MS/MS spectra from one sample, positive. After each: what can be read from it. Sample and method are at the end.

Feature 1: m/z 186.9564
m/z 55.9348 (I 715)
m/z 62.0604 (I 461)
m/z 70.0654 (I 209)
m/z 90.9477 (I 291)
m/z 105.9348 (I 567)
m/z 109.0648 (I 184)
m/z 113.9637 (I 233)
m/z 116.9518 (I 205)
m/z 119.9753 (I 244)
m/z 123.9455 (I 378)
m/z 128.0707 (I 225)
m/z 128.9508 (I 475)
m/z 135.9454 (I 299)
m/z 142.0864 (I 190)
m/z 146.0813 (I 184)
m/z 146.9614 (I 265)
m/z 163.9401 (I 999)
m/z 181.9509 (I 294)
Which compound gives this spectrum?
Likely inorganic or metal-containing ion. Estimated probability 0.80. RT 35 s.

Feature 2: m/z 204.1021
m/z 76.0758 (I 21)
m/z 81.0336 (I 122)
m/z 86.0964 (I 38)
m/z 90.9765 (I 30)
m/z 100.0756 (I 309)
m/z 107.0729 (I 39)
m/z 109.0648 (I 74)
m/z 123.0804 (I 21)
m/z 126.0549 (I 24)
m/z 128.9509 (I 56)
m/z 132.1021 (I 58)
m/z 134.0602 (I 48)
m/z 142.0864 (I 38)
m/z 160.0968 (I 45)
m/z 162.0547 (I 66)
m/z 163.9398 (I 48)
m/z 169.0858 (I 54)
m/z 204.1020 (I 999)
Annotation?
Likely formula C12H13NO2 ([M+H]+, ion C12H14NO2+). A better scan would help confirm this. Estimated probability 0.77. RT 34 s.
Peak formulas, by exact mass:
- 204.1020 C12H14NO2+ (precursor)
- 162.0547 C9H8NO2+ loss of C3H6
- 134.0602 C8H8NO+ loss of C4H6O
- 126.0549 C6H8NO2+ loss of C6H6
- 123.0804 C8H11O+ loss of C4H3NO
- 109.0648 C7H9O+ loss of C5H5NO
- 107.0729 C7H9N+•
- 100.0756 C5H10NO+
- 81.0336 C5H5O+

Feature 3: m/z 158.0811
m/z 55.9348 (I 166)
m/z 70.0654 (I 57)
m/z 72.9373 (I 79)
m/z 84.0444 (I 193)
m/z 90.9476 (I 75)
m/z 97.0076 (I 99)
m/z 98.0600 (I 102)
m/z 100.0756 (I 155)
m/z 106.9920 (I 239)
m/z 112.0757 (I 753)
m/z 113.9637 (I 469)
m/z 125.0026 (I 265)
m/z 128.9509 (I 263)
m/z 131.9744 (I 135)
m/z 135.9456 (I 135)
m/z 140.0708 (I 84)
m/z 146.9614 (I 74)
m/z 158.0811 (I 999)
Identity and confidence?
Likely formula C7H11NO3 ([M+H]+, ion C7H12NO3+). RT 33 s.

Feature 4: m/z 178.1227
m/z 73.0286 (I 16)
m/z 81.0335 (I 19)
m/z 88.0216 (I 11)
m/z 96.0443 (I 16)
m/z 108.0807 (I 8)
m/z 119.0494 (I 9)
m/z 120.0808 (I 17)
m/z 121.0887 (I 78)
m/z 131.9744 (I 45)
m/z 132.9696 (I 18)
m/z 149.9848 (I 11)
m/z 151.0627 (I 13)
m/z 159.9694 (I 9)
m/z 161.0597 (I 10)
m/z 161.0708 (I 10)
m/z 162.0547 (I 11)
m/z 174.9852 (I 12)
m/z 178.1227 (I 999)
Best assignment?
Likely formula C11H15NO ([M+H]+, ion C11H16NO+). RT 29 s.

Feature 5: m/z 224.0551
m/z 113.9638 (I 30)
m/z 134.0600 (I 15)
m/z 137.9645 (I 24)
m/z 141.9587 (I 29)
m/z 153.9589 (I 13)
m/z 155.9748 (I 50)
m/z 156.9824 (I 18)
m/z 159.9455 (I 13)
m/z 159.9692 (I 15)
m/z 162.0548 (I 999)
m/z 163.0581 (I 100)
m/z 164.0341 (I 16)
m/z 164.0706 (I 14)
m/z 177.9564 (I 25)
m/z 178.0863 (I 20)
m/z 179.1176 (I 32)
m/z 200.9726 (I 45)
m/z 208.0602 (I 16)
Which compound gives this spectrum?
Likely formula C10H9NO5 ([M+H]+, ion C10H10NO5+). Likely class: Indoles and derivatives. Estimated probability 0.79. RT 31 s.
Peak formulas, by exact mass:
- 162.0548 C9H8NO2+ loss of CH2O3
Possible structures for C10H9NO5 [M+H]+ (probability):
- 2,3-dihydro-3,5-dihydroxy-2-oxo-3-indoleacetic acid, O=C(O)CC1(O)C(=O)Nc2ccc(O)cc21: 40%
- CC1(OC(=O)O)CC2=CC(=O)C(=O)C=C2N1: 5%
- 4,6-dihydroxy-2-oxo-1,3-dihydroquinoline-4-carboxylic acid, O=C1CC(O)(C(=O)O)c2cc(O)ccc2N1: 4%
- other: 51%

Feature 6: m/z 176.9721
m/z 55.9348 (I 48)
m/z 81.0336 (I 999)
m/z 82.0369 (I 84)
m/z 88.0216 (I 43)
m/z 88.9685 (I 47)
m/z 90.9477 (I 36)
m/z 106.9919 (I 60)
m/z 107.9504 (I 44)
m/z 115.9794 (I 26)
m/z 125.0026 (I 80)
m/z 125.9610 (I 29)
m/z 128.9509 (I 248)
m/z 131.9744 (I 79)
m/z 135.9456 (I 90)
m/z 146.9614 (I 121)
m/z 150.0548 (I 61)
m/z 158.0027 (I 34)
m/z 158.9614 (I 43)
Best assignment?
Likely inorganic or metal-containing ion. Estimated probability 0.80. RT 36 s.

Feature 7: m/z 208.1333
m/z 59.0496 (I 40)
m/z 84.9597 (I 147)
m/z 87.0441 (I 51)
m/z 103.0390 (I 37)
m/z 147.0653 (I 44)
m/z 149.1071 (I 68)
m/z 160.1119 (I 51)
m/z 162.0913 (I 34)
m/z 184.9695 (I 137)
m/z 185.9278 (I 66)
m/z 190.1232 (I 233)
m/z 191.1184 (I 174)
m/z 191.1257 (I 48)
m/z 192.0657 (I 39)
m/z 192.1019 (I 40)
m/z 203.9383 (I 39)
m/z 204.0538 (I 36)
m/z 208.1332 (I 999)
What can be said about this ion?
Tentative composition C12H18NO2+. RT 41 s.

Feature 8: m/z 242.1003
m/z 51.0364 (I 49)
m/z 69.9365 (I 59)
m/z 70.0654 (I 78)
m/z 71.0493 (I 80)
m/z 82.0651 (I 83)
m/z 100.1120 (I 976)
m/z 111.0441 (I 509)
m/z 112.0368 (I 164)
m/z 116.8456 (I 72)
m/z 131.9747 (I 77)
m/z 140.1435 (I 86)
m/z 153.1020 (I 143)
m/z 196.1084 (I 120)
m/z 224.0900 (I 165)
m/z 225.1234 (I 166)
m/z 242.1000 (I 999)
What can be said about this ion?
[M+Na]+ of C9H17NO5; best candidate, uncertain: pantothenic acid, CC(C)(CO)C(O)C(=O)NCCC(=O)O. A better scan would help confirm this. Estimated probability 0.52. RT 36 s.
Peak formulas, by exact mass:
- 242.1000 C9H17NNaO5+ (precursor)
- 224.0900 C9H15NNaO4+ loss of H2O
- 112.0368 C3H7NNaO2+
- 111.0441 C6H7O2+
- 100.1120 C6H14N+
- 82.0651 C5H8N+
- 71.0493 C4H7O+
- 70.0654 C4H8N+
Possible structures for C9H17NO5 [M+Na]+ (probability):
- pantothenic acid, CC(C)(CO)C(O)C(=O)NCCC(=O)O: 52%
- other: 48%

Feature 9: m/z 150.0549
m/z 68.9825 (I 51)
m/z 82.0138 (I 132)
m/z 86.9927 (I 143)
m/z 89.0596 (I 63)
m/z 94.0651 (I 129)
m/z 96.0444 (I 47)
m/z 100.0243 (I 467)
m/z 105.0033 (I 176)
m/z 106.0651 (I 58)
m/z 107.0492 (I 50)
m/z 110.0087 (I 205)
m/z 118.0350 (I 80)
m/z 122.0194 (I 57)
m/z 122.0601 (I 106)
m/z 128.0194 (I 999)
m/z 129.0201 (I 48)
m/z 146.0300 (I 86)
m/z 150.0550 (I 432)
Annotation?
Tentative composition C8H8NO2+. A better scan would help confirm this. Much of the strong signal is not assigned to this ion. RT 36 s.

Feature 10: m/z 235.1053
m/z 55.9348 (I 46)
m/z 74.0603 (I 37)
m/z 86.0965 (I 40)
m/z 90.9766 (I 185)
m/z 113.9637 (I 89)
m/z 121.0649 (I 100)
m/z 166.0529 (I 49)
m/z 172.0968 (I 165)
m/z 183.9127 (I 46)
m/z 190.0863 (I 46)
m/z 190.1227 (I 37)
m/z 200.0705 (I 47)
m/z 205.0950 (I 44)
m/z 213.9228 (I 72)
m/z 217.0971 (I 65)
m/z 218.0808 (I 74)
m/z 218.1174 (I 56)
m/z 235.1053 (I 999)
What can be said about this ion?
Composition C10H16N2NaO3+; not identified further. This ion alone may not settle the call. RT 32 s.

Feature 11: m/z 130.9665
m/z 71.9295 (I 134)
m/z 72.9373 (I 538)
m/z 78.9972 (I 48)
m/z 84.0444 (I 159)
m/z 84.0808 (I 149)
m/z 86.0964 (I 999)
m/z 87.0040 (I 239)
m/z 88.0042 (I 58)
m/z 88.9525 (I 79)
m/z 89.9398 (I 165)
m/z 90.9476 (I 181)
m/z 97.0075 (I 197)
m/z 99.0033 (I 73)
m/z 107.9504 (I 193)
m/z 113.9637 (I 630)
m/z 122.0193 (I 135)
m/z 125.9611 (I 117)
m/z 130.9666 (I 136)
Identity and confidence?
Reads as iron adduct ion (FeC2H5NO2+). Estimated probability 0.97. RT 35 s.

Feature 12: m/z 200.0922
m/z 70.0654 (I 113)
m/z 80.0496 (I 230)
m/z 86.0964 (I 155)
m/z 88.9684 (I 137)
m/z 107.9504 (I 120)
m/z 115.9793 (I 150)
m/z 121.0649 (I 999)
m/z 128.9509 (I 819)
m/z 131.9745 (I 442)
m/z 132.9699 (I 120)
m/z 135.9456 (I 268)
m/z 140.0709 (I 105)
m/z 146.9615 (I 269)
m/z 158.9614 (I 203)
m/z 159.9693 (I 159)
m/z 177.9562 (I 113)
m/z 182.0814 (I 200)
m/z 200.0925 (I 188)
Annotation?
Tentative composition C9H14NO4+. A better scan would help confirm this. Much of the strong signal is not assigned to this ion. RT 32 s.

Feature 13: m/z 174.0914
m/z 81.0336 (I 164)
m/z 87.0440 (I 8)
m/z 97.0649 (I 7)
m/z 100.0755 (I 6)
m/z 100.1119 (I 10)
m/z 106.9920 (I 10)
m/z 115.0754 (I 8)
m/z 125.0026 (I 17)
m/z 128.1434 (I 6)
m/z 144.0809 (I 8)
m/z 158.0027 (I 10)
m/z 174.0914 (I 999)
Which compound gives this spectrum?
Tentative composition C11H12NO+. Estimated probability 0.51. RT 35 s.
Peak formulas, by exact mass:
- 174.0914 C11H12NO+ (precursor)
- 144.0809 C10H10N+ loss of CH2O
- 97.0649 C6H9O+ loss of C5H3N
- 81.0336 C5H5O+ loss of C6H7N

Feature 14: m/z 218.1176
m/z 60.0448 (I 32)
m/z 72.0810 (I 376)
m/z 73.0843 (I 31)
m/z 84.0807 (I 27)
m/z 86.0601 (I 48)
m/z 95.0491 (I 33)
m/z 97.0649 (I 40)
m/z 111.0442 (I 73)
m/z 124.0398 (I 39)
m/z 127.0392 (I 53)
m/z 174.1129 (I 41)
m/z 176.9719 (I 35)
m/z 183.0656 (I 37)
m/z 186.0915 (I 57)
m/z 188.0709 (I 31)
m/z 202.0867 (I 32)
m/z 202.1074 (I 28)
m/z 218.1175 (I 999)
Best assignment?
Likely formula C13H15NO2 ([M+H]+, ion C13H16NO2+). Estimated probability 0.83. RT 28 s.
Peak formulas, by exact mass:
- 218.1175 C13H16NO2+ (precursor)
- 202.0867 C12H12NO2+ loss of CH4
- 188.0709 C11H10NO2+ loss of C2H6
- 186.0915 C12H12NO+ loss of CH4O
- 124.0398 C6H6NO2+ loss of C7H10
- 111.0442 C6H7O2+
- 97.0649 C6H9O+
- 95.0491 C6H7O+
- 86.0601 C4H8NO+
- 84.0807 C5H10N+
- 72.0810 C4H10N+
- 60.0448 C2H6NO+

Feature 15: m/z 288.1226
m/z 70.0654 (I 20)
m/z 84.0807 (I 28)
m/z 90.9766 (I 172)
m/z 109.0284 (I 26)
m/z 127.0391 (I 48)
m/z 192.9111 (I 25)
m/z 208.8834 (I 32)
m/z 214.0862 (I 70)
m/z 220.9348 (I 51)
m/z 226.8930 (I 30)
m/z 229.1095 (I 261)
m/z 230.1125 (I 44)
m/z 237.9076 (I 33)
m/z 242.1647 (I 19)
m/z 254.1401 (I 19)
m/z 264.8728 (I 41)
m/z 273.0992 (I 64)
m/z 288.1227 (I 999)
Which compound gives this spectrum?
Tentative composition C16H18NO4+. Estimated probability 0.60. RT 33 s.
Peak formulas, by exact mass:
- 288.1227 C16H18NO4+ (precursor)
- 273.0992 C15H15NO4+•
- 229.1095 C14H15NO2+•
- 214.0862 C13H12NO2+ loss of C3H6O2
- 127.0391 C6H7O3+
- 109.0284 C6H5O2+
- 84.0807 C5H10N+
- 70.0654 C4H8N+

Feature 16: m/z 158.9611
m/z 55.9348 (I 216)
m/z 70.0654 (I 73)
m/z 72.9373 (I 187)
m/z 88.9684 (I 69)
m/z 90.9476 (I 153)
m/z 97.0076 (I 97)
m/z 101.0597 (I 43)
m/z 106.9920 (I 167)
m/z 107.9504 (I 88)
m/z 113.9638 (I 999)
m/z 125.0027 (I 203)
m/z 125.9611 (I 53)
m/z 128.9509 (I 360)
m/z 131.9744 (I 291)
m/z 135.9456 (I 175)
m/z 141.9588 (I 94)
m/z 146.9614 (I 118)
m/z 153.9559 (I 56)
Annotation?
Likely inorganic or metal-containing ion. Estimated probability 0.80. RT 30 s.

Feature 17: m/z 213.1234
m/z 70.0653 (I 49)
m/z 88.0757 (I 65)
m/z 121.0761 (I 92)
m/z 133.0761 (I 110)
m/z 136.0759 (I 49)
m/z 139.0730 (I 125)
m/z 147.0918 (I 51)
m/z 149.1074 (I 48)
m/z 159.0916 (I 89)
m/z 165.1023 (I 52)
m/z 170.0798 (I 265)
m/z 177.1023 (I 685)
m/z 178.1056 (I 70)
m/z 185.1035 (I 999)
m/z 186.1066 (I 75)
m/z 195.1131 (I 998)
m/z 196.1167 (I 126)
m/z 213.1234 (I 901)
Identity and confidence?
Likely formula C10H16N2O3 ([M+H]+, ion C10H17N2O3+). Estimated probability 0.96. RT 31 s.
Peak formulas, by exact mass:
- 213.1234 C10H17N2O3+ (precursor)
- 195.1131 C10H15N2O2+ loss of H2O
- 177.1023 C10H13N2O+ loss of 2 H2O
- 165.1023 C9H13N2O+ loss of CH4O2
- 159.0916 C10H11N2+ loss of 3 H2O
- 149.1074 C9H13N2+ loss of CH2O2 + H2O
- 147.0918 C9H11N2+ loss of CH6O3
- 136.0759 C8H10NO+ loss of C2H7NO2
- 133.0761 C8H9N2+ loss of C2H8O3
- 121.0761 C7H9N2+ loss of C3H8O3
- 88.0757 C4H10NO+
- 70.0653 C4H8N+
Possible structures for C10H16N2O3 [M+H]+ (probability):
- OCCc1cnc(CCO)c(CCO)n1 (in silico): 16%
- other: 84%

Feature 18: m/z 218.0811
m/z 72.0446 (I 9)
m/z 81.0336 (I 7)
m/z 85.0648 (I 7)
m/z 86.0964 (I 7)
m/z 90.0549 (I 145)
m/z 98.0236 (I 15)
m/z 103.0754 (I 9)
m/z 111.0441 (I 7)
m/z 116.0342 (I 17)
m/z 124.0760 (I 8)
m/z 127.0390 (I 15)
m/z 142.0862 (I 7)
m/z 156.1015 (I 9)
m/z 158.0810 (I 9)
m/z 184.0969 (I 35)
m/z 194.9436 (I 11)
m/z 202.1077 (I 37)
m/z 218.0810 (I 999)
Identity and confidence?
Tentative composition C12H12NO3+. A better scan would help confirm this. RT 37 s.

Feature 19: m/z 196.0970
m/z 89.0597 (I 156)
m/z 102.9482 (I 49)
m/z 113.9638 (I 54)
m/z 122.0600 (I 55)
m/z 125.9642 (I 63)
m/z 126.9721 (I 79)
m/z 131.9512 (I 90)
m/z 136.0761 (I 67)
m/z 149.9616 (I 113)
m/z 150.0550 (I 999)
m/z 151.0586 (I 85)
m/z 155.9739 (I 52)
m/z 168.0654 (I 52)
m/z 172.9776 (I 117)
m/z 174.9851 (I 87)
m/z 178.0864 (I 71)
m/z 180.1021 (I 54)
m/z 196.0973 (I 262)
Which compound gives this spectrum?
Likely formula C10H13NO3 ([M+H]+, ion C10H14NO3+). A better scan would help confirm this. Estimated probability 0.71. RT 39 s.
Peak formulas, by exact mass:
- 196.0973 C10H14NO3+ (precursor)
- 178.0864 C10H12NO2+ loss of H2O
- 168.0654 C8H10NO3+ loss of C2H4
- 150.0550 C8H8NO2+ loss of C2H6O
- 136.0761 C8H10NO+ loss of C2H4O2
- 122.0600 C7H8NO+ loss of C3H6O2
- 89.0597 C4H9O2+

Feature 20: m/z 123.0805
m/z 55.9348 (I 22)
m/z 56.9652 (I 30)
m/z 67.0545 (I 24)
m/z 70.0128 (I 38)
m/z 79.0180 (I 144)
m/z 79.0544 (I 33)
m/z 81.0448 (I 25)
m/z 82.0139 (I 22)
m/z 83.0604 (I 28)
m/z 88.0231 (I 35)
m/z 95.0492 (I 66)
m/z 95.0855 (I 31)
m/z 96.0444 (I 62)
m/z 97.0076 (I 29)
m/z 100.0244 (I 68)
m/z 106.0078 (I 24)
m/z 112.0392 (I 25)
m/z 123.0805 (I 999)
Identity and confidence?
Likely formula C8H10O ([M+H]+, ion C8H11O+). RT 29 s.

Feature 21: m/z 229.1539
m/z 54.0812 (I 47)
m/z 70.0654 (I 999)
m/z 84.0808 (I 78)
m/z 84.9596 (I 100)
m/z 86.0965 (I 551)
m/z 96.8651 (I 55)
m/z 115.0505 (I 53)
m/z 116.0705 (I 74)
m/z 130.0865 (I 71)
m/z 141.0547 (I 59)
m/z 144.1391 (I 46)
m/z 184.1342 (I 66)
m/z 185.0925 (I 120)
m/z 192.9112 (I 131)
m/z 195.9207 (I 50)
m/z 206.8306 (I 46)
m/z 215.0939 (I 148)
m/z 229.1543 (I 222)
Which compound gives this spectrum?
Likely formula C11H20N2O3 ([M+H]+, ion C11H21N2O3+). A better scan would help confirm this. Estimated probability 0.89. RT 39 s.
Peak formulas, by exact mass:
- 229.1543 C11H21N2O3+ (precursor)
- 185.0925 C8H13N2O3+ loss of C3H8
- 184.1342 C10H18NO2+ loss of CH3NO
- 144.1391 C8H18NO+ loss of C3H3NO2
- 141.0547 C7H9O3+ loss of C4H12N2
- 130.0865 C6H12NO2+ loss of C5H9NO
- 116.0705 C5H10NO2+
- 115.0505 C4H7N2O2+
- 86.0965 C5H12N+
- 84.0808 C5H10N+
- 70.0654 C4H8N+
Possible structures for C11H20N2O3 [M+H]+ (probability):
- Leucylproline, CC(C)CC(N)C(=O)N1CCCC1C(=O)O: 4%
- H-Ile-Pro-OH, CCC(C)C(N)C(=O)N1CCCC1C(=O)O: 4%
- Pro-ile, CCC(C)C(NC(=O)C1CCCN1)C(=O)O: 3%
- other: 89%

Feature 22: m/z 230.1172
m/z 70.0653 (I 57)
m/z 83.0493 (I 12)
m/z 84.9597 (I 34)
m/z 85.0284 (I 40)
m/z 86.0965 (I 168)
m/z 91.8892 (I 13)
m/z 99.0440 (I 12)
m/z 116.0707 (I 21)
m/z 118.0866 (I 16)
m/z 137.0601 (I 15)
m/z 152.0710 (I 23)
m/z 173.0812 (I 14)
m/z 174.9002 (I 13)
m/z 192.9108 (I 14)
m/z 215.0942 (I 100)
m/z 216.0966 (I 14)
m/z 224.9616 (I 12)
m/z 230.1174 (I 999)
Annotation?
Composition C14H16NO2+; not identified further. Estimated probability 0.99. RT 41 s.
Peak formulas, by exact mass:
- 230.1174 C14H16NO2+ (precursor)
- 215.0942 C13H13NO2+•
- 152.0710 C8H10NO2+ loss of C6H6
- 137.0601 C8H9O2+ loss of C6H7N
- 116.0707 C5H10NO2+
- 99.0440 C5H7O2+
- 85.0284 C4H5O2+
- 83.0493 C5H7O+
- 70.0653 C4H8N+

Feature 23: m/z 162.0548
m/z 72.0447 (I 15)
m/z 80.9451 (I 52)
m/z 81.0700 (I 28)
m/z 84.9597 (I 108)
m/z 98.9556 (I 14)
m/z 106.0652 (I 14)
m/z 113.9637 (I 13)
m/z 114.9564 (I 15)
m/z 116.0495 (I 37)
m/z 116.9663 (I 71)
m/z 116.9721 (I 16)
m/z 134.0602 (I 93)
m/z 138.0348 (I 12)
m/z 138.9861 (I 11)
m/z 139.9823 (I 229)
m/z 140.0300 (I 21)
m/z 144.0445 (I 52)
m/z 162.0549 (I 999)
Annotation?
Tentative composition C9H8NO2+. Possibly formed in the source. RT 30 s.

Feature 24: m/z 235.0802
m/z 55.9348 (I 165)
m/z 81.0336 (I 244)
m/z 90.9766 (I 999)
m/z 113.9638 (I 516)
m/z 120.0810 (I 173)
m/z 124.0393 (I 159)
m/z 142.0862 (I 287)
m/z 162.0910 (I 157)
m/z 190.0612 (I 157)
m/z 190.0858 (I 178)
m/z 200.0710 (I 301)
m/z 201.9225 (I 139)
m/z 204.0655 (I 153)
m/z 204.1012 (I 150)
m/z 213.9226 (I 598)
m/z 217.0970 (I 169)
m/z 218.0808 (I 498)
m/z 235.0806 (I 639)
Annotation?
Composition C8H12N4NaO3+; not identified further. This ion alone may not settle the call. RT 31 s.

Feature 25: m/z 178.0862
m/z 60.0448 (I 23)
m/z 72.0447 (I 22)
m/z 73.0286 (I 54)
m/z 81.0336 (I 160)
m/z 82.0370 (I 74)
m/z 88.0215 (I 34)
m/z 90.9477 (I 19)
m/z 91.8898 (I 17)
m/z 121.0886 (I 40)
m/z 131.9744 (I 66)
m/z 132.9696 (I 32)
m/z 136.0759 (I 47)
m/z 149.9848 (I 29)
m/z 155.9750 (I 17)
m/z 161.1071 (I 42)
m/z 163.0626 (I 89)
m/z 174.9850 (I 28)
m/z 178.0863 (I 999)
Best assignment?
Tentative composition C10H12NO2+. Estimated probability 0.83. RT 33 s.
Peak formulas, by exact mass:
- 178.0863 C10H12NO2+ (precursor)
- 163.0626 C9H9NO2+•
- 136.0759 C8H10NO+ loss of C2H2O
- 121.0886 C8H11N+•
- 81.0336 C5H5O+ loss of C5H7NO
- 73.0286 C3H5O2+
- 72.0447 C3H6NO+
- 60.0448 C2H6NO+

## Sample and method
Source: Homo sapiens
Acquired on: Q Exactive
Study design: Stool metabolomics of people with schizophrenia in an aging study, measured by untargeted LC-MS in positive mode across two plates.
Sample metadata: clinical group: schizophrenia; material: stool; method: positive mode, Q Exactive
Project: Schizophrenia and aging study
Keywords: Metabolomics, Stool, LC/MS
